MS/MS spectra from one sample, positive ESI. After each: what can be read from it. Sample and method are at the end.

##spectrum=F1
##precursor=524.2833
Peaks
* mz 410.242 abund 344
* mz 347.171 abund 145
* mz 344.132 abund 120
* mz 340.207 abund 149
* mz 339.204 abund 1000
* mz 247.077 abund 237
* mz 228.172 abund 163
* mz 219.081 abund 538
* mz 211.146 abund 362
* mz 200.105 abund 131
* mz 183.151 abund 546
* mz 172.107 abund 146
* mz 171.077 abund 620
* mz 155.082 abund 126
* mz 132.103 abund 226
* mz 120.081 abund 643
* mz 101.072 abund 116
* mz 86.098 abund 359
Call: Fragments with one fitting formula: 120.081 C8H10N+, 101.072 C4H9N2O+. Often a marker: 120.081 (phenylalanine immonium); isomers are possible. tR 4.6 min.

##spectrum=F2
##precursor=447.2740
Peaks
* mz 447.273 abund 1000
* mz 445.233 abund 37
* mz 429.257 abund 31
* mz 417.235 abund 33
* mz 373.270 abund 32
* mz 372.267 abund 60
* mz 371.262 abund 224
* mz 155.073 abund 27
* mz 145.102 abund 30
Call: Likely formula C24H40O6 ([M+Na]+, ion C24H40NaO6+). A better scan would help confirm this. tR 4.6 min.

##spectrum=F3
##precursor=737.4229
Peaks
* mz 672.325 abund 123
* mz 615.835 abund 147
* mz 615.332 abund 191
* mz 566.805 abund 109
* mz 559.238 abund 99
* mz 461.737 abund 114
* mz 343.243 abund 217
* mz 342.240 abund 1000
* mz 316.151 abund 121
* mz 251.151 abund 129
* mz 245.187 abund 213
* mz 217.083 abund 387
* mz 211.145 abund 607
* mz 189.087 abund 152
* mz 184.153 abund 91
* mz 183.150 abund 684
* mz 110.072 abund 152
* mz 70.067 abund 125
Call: Unknown. tR 4.5 min.

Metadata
Organism: Mus musculus
Acquired on: impact
Study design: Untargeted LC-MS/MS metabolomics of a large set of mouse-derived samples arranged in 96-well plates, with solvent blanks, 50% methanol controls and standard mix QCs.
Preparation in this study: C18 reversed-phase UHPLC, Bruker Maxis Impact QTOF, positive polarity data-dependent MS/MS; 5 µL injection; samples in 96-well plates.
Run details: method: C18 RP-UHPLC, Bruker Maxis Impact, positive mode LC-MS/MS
